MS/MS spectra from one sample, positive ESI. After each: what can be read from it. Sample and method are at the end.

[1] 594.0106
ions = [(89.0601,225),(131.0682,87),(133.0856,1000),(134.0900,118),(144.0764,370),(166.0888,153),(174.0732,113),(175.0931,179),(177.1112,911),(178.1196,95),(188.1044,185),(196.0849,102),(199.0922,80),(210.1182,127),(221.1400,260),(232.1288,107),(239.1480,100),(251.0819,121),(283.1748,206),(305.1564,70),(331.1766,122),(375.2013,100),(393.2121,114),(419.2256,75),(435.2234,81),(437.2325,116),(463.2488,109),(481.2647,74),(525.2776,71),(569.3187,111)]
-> By mass alone: 133.0856 C6H13O3+, 89.0601 C4H9O2+. Eluted at 3.8 min.

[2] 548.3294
ions = [(80.0553,63),(89.0591,264,"C4H9O2+"),(102.0690,66),(133.0857,1000,"C6H13O3+"),(134.0907,64),(135.1003,45,"C6H15O3+"),(144.0779,91),(146.0935,71),(147.0456,47),(166.0957,49),(174.0741,64),(175.0993,78),(177.1117,637,"C8H17O4+"),(188.1011,56),(196.0829,44),(217.0910,66),(221.1370,222,"C10H21O5+"),(222.1413,96),(233.0767,46),(243.1279,50),(251.0833,67),(277.0991,47),(283.1793,81),(303.1452,46),(331.1762,47),(375.1941,49),(419.2264,78,"C20H35O9+"),(437.2473,71),(438.2375,53),(463.2596,58),(479.2472,46),(481.2600,91),(507.2780,52),(523.2822,49),(525.2939,64)]
-> Ion formula probably C23H50NO13+. Eluted at 3.7 min.
Ranked candidates for C23H46O13 [M+NH4]+: O=C(O)CCOCCOCCOCCOCCOCCOCCOCCOCCOCCOCCO, p=21% | COC(=O)COCCOCCOCCOCCOCCOCCOCCOCCOCCOCCO, p=9% | none of these, p=70%

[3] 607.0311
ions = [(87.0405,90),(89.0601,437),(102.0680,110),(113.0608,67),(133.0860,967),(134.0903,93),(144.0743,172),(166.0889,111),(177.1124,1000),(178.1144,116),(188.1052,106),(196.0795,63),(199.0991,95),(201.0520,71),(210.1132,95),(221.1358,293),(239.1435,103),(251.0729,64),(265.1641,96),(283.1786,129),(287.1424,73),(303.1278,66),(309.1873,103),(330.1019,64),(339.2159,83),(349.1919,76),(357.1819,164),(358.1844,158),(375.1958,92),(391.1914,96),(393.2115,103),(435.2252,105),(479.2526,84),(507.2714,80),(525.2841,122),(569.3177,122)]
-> By mass alone: 133.0860 C6H13O3+, 89.0601 C4H9O2+. Eluted at 3.8 min.

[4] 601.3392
ions = [(89.0588,61),(133.0864,218),(144.0780,144,"C8H11NNa+"),(166.0905,94),(177.1117,201),(188.1017,135,"C7H14N3O3+"),(210.1146,52,"C14H14N2+•"),(221.1381,76),(233.0699,39,"C15H9N2O+"),(251.0783,42),(375.1991,54,"C17H28N4NaO4+"),(599.3313,255),(599.6630,205),(601.3336,1000,"C33H46N4NaO5+ precursor")]
-> Ion formula probably C33H46N4NaO5+. Another ion of the same compound would help confirm this. Eluted at 3.8 min.

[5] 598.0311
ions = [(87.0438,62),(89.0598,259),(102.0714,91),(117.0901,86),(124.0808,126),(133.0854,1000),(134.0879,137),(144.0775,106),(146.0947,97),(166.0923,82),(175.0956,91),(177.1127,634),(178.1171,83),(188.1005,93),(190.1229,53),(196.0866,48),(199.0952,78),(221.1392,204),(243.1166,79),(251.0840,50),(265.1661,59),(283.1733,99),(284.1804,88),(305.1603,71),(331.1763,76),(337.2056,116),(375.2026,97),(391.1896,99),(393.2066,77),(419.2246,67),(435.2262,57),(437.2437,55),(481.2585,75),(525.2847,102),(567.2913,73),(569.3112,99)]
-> By mass alone: 89.0598 C4H9O2+, 87.0438 C4H7O2+. Eluted at 3.8 min.

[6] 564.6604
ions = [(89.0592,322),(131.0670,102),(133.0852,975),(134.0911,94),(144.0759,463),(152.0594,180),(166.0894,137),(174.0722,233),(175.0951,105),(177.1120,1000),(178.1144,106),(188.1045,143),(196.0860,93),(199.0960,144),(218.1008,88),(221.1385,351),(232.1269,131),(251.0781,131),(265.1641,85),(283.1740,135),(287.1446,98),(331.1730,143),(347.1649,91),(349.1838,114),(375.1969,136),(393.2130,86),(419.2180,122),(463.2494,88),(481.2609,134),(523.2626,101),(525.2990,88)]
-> By mass alone: 144.0759 C5H10N3O2+, 89.0592 C4H9O2+. Eluted at 3.7 min.

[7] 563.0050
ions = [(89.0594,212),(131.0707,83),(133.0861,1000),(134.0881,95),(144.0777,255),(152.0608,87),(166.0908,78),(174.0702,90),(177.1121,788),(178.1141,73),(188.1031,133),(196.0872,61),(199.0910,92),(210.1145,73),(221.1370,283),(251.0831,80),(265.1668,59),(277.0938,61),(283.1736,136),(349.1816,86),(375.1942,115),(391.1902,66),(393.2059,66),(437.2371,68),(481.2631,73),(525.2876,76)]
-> By mass alone: 133.0861 C6H13O3+, 131.0707 C6H11O3+, 89.0594 C4H9O2+. Eluted at 3.7 min.

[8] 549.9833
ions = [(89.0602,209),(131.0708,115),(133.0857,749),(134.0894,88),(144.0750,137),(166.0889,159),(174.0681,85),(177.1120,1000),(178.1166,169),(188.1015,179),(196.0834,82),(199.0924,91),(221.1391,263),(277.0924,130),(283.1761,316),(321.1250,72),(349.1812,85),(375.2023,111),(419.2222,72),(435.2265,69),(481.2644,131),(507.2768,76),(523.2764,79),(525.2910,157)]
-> By mass alone: 133.0857 C6H13O3+, 131.0708 C6H11O3+, 89.0602 C4H9O2+. Eluted at 3.7 min.

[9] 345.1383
ions = [(165.0703,223,"C13H9+"),(166.0770,541,"C13H10+•"),(167.0802,66),(193.0752,56,"C13H9N2+"),(201.0460,1000,"C13H10Cl+ (piece *C(c1ccccc1)c1ccc(Cl)cc1)"),(202.0498,152),(203.0431,208)]
-> [M+H]+ of C19H21ClN2O2, probably De(carboxymethoxy) cetirizine acetic acid, O=C(O)CN1CCN(C(c2ccccc2)c2ccc(Cl)cc2)CC1. Eluted at 4.0 min.
Ranked candidates for C19H21ClN2O2 [M+H]+: De(carboxymethoxy) cetirizine acetic acid, O=C(O)CN1CCN(C(c2ccccc2)c2ccc(Cl)cc2)CC1, p=78% | none of these, p=22%

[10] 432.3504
ions = [(95.0494,25),(100.0798,27),(112.0757,305,"C6H10NO+"),(147.1171,21),(159.1132,46),(161.1338,86),(173.1298,29),(174.1004,23),(175.0713,32),(253.1127,22),(255.1979,35),(273.2189,37),(398.3407,72),(414.3377,1000,"C27H44NO2+"),(415.2792,20),(415.3398,296),(416.3506,122),(417.3650,29)]
-> [M+H]+ of C27H45NO3; a weak lead is CC1CNC2C(C)C3C(CC4C5CCC6CC(O)CCC6(C)C5CCC43C)OC2(O)C1 or something close to it. Eluted at 4.0 min.
Ranked candidates for C27H45NO3 [M+H]+: CC1CNC2C(C)C3C(CC4C5CCC6CC(O)CCC6(C)C5CCC43C)OC2(O)C1, p=23% | CC1CNC2(CC1O)OC1CC3C4CCC5CC(O)CCC5(C)C4CCC3(C)C1C2C, p=6% | Peimine, CC1CCC2N(C1)CC1C3CC4C(CC(O)C5CC(O)CCC54C)C3CCC1C2(C)O, p=3% | none of these, p=68%

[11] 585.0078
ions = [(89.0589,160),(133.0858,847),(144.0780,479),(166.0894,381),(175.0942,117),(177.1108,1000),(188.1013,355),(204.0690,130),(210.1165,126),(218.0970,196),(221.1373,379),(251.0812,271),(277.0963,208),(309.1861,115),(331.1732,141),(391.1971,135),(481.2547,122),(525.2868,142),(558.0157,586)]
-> By mass alone: 133.0858 C6H13O3+, 89.0589 C4H9O2+. Eluted at 3.8 min.

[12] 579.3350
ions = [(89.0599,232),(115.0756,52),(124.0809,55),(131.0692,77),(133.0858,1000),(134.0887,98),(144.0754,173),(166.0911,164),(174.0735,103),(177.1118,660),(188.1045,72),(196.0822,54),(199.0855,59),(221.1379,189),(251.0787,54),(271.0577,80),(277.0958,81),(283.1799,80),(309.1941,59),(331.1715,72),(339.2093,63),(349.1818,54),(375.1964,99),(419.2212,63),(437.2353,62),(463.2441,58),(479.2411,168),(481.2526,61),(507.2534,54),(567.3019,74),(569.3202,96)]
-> By mass alone: 133.0858 C6H13O3+, 115.0756 C6H11O2+, 89.0599 C4H9O2+. Eluted at 3.8 min.

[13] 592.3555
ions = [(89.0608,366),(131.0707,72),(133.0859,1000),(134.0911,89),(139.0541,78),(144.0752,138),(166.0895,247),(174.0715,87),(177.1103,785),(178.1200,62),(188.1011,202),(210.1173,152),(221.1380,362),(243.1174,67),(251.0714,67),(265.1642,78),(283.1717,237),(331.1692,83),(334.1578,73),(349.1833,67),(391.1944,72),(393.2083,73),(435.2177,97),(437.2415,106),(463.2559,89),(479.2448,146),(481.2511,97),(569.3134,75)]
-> By mass alone: 133.0859 C6H13O3+, 131.0707 C6H11O3+. Eluted at 3.8 min.

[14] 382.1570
ions = [(165.0245,29),(182.0492,1000,"C6H8N5S+"),(183.0499,71),(184.0443,27),(194.0498,262,"C7H8N5S+"),(224.0605,22),(250.1109,490,"C11H16N5S+ (piece *n1cnc2c(NCC=C(C)C)nc(SC)nc21)"),(251.1141,36),(252.1113,22)]
-> [M+H]+ of C16H23N5O4S, probably CSc1nc(NCC=C(C)C)c2ncn(C3OC(CO)C(O)C3O)c2n1. Likely class: Purine nucleosides. Eluted at 4.0 min.
Ranked candidates for C16H23N5O4S [M+H]+: CSc1nc(NCC=C(C)C)c2ncn(C3OC(CO)C(O)C3O)c2n1, p=77% | none of these, p=23%

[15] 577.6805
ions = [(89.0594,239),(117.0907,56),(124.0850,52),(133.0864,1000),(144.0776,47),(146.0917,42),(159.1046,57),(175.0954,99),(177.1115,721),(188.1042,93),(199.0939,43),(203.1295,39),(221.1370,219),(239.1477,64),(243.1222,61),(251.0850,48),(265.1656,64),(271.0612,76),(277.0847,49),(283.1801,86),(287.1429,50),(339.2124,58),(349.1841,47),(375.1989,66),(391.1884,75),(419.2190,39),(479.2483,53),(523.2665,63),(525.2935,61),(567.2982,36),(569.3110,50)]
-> By mass alone: 133.0864 C6H13O3+, 89.0594 C4H9O2+. Eluted at 3.8 min.

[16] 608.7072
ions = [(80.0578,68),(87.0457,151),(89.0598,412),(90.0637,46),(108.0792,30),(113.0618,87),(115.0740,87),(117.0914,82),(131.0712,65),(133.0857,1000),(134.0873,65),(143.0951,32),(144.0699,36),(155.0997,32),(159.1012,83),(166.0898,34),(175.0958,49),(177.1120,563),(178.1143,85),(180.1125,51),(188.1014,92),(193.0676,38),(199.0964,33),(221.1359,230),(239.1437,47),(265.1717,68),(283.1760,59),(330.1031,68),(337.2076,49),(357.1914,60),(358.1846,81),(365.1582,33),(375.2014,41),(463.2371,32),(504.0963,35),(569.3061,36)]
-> By mass alone: 159.1012 C8H15O3+, 133.0857 C6H13O3+, 117.0914 C6H13O2+, 89.0598 C4H9O2+. Eluted at 3.9 min.

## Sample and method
Organism or sample type: Homo sapiens and Solanum lycopersicum mixture
Mass spectrometer: maXis
Material: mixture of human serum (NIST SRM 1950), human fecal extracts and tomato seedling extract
Extract: 70/30 methanol/water, SPE Oasis HLB
Serum percent: 75
Data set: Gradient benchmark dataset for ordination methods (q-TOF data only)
